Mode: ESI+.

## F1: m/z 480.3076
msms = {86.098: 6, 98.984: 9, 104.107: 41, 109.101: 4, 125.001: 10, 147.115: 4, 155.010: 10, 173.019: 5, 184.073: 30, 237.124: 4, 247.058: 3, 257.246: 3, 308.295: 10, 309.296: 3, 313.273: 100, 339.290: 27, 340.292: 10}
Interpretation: The ion is C23H47NO7P+. Likely class: Glycerophospholipids. This scan alone may not settle the call. Estimated probability 0.97. Retention 400 s.
Peak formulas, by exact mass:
- 339.290 C21H39O3+ (C2H8NO4P lost)
- 313.273 C19H37O3+ (C4H10NO4P lost)
- 308.295 C20H38NO+ (C3H9O6P lost)
- 237.124 C10H22O4P+
- 184.073 C5H15NO4P+
- 155.010 C3H8O5P+
- 125.001 C2H6O4P+
- 109.101 C8H13+
- 104.107 C5H14NO+
- 98.984 H4O4P+
- 86.098 C5H12N+

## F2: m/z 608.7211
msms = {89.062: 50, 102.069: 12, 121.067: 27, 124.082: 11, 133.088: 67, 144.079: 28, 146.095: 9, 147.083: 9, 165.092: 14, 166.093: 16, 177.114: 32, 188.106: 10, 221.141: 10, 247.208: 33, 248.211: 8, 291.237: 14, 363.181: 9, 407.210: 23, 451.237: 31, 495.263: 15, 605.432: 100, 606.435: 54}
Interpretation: Low-mass fragments fit 89.062 C4H9O2+. Possible markers: 89.062 (polyethylene glycol unit). No formula scored well. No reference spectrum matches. Retention 414 s.

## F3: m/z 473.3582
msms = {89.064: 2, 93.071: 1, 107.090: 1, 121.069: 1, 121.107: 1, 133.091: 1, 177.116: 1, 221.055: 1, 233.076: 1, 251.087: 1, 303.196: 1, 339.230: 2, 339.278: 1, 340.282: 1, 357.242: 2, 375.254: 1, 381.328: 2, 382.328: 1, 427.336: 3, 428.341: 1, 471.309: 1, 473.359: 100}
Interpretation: Ion formula probably C30H49O4+. This scan alone may not settle the call. Retention 429 s.

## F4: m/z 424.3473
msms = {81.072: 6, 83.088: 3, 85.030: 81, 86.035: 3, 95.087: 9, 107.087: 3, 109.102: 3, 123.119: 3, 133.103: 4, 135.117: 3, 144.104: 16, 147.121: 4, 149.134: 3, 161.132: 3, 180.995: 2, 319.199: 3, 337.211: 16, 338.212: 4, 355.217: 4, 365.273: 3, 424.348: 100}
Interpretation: The ion is C25H46NO4+. Likely class: Fatty Acyls. This scan alone may not settle the call. Estimated probability 0.97. Retention 414 s.
Peak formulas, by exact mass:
- 424.348 precursor
- 144.104 C7H14NO2+
- 133.103 C10H13+
- 123.119 C9H15+
- 95.087 C7H11+
- 85.030 C4H5O2+

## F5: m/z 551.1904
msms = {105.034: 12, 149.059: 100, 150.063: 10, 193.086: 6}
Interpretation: Ion formula probably C30H31O10+. This scan alone may not settle the call. Estimated probability 0.81. Retention 402 s.
Peak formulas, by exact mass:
- 193.086 C11H13O3+
- 149.059 C9H9O2+
- 105.034 C7H5O+

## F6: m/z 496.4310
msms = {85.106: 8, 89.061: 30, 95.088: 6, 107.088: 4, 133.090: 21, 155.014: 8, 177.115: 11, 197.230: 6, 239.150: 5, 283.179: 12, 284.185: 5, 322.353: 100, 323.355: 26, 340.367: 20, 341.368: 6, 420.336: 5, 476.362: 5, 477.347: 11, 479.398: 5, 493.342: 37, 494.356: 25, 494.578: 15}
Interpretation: Low-mass fragments fit 95.088 C7H11+, 89.061 C4H9O2+. Possible markers: 89.061 (polyethylene glycol unit). No formula scored well. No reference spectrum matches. Retention 476 s.

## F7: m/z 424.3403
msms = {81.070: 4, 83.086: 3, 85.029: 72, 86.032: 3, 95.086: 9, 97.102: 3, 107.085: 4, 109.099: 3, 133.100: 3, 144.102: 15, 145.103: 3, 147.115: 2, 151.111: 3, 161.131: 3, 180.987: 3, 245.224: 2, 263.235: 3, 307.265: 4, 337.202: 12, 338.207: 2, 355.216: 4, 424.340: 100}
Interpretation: The ion is C25H46NO4+. Likely class: Fatty Acyls. This scan alone may not settle the call. Estimated probability 0.97. Retention 412 s.
Peak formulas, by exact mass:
- 424.340 precursor
- 307.265 C20H35O2+ (C5H11NO2 lost)
- 144.102 C7H14NO2+
- 133.100 C10H13+
- 107.085 C8H11+
- 95.086 C7H11+
- 85.029 C4H5O2+
- 83.086 C6H11+
- 81.070 C6H9+

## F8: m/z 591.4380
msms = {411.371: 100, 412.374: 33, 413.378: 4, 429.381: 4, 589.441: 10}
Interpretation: Tentative formulas, best first: C34H59N2O6+, score 0.08. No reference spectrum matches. Retention 482 s.

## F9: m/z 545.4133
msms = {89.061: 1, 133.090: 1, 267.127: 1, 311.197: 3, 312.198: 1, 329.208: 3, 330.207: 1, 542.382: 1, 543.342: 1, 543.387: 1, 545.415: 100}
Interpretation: Ion formula probably C32H58NaO5+. Another ion of the same compound would help confirm this. Retention 474 s.

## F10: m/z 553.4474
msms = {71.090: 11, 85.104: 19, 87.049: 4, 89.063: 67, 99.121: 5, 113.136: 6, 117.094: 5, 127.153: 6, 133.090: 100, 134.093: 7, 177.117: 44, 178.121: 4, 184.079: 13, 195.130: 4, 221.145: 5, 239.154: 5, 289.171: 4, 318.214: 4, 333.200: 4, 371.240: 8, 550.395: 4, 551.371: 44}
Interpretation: Ion formula probably C28H61N2O8+. Another ion of the same compound would help confirm this. Retention 438 s.

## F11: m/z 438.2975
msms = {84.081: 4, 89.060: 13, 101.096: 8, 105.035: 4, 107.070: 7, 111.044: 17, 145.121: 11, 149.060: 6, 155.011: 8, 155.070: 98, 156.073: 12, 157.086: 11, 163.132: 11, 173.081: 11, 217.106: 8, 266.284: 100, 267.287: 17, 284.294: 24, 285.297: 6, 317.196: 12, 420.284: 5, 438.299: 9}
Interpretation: A weak lead: LPE O-16:1, C21H44NO6P, [M+H]+. Estimated probability 0.53. Retention 400 s.
Peak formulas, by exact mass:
- 438.299 precursor
- 284.294 C18H38NO+ (C3H7O5P lost)
- 266.284 C18H36N+ (C3H9O6P lost)
- 163.132 C8H19O3+
- 157.086 C8H13O3+
- 155.070 C8H11O3+
- 155.011 C3H8O5P+
- 149.060 C9H9O2+
- 145.121 C8H17O2+
- 111.044 C6H7O2+
- 107.070 C4H11O3+
- 105.035 C7H5O+
- 101.096 C6H13O+
- 84.081 C5H10N+

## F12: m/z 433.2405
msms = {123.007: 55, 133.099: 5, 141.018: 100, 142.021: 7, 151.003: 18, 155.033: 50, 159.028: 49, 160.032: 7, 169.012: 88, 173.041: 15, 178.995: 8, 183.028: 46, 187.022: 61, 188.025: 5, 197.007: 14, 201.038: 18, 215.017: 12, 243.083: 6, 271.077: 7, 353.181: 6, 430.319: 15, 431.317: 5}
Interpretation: C21H37O9+; most likely C21H36O9 as [M+H]+. No structure assigned. Estimated probability 0.88. Retention 413 s.
Peak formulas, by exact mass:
- 353.181 C15H29O9+ (C6H8 lost)
- 197.007 C8H5O6+
- 183.028 C8H7O5+
- 169.012 C7H5O5+
- 159.028 C6H7O5+
- 155.033 C7H7O4+
- 141.018 C6H5O4+

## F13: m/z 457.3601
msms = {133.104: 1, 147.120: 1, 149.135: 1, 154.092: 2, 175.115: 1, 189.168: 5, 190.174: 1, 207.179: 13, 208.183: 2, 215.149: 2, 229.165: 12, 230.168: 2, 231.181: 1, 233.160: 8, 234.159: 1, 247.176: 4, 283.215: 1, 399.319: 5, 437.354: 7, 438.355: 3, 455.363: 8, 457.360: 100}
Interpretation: Losses from the precursor: HF to 437.354. Low-mass fragments fit 149.135 C11H17+. No formula scored well. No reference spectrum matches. Retention 457 s.

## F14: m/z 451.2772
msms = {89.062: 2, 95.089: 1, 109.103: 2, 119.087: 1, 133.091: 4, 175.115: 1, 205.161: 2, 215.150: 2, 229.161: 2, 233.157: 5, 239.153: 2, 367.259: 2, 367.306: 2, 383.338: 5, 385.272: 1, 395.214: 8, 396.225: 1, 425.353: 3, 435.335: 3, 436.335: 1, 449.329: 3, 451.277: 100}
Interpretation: Losses from the precursor: C4H8 to 395.214. Low-mass fragments fit 109.103 C8H13+, 89.062 C4H9O2+. Possible markers: 89.062 (polyethylene glycol unit). No formula scored well. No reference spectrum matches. Retention 472 s.

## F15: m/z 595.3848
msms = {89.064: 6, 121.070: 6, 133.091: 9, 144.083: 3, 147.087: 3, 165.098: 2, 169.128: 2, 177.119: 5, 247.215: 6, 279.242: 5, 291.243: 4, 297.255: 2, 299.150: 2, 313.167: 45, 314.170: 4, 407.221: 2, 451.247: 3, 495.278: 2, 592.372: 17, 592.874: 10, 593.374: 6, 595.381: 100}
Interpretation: Ion formula probably C31H56NaO9+. This scan alone may not settle the call. Retention 422 s.

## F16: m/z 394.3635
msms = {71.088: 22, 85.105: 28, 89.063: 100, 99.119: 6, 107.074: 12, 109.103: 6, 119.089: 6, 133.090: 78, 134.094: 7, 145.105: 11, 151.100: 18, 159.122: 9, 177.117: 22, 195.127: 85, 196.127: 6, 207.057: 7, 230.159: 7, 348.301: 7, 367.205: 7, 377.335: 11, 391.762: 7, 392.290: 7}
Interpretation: Losses from the precursor: NH3 to 377.335. Low-mass fragments fit 109.103 C8H13+, 99.119 C7H15+. No formula scored well. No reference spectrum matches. Retention 454 s.

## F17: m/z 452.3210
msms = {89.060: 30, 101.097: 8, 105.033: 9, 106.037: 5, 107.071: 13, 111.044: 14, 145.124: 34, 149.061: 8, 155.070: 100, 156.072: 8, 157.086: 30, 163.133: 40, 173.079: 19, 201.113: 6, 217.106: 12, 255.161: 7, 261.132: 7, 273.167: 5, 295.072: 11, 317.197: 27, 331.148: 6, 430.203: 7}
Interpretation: Tentatively Bis[2-(2-butoxyethoxy)ethyl] hexandioate, CCCCOCCOCCOC(=O)CCCCC(=O)OCCOCCOCCCC (C22H42O8, [M+NH4]+). Estimated probability 0.65. Retention 402 s.
Peak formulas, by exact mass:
- 217.106 C10H17O5+
- 201.113 C10H17O4+
- 163.133 C8H19O3+
- 157.086 C8H13O3+
- 155.070 C8H11O3+
- 149.061 C9H9O2+
- 145.124 C8H17O2+
- 111.044 C6H7O2+
- 107.071 C4H11O3+
- 105.033 C7H5O+
- 101.097 C6H13O+
- 89.060 C4H9O2+
Chance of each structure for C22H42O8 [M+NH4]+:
- Bis[2-(2-butoxyethoxy)ethyl] hexandioate, CCCCOCCOCCOC(=O)CCCCC(=O)OCCOCCOCCCC 0.65
- bis[2-[2-(2-methylpropoxy)ethoxy]ethyl] hexanedioate, CC(C)COCCOCCOC(=O)CCCCC(=O)OCCOCCOCC(C)C 0.05
- none of these 0.30

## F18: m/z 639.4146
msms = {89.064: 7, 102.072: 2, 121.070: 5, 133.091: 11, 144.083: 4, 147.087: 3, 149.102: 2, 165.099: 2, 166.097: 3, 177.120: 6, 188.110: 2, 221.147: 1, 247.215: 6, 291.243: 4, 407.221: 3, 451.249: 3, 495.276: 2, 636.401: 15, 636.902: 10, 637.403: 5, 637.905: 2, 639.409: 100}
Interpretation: Ion formula probably C33H60NaO10+. This scan alone may not settle the call. Retention 422 s.

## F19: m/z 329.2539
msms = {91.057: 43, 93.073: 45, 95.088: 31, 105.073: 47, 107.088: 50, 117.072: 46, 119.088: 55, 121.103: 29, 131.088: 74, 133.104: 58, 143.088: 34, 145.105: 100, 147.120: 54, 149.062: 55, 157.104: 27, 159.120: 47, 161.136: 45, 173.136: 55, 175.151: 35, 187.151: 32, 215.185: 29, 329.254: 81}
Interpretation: Low-mass fragments fit 121.103 C9H13+, 107.088 C8H11+. No formula scored well. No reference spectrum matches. Retention 476 s.

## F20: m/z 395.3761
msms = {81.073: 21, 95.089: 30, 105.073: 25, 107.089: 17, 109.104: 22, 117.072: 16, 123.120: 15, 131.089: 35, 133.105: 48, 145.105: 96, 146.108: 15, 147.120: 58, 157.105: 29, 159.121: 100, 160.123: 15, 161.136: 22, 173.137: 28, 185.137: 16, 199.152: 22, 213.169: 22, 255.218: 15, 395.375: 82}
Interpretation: No formula scored well. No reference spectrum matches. Retention 467 s.

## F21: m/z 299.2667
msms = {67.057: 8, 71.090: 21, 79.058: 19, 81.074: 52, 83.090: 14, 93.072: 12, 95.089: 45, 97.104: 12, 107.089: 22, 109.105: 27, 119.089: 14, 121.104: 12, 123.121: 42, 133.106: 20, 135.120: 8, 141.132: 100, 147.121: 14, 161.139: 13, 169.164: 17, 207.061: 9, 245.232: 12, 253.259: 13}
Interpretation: Losses from the precursor: CH2O2 to 253.259. No formula scored well. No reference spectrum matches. Retention 442 s.

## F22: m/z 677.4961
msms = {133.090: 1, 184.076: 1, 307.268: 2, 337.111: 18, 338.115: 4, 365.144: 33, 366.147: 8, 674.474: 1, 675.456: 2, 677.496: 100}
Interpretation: Ion formula probably C38H70NaO8+. Another ion of the same compound would help confirm this. Retention 482 s.

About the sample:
Sample origin: Homo sapiens
Instrument: maXis
Preparation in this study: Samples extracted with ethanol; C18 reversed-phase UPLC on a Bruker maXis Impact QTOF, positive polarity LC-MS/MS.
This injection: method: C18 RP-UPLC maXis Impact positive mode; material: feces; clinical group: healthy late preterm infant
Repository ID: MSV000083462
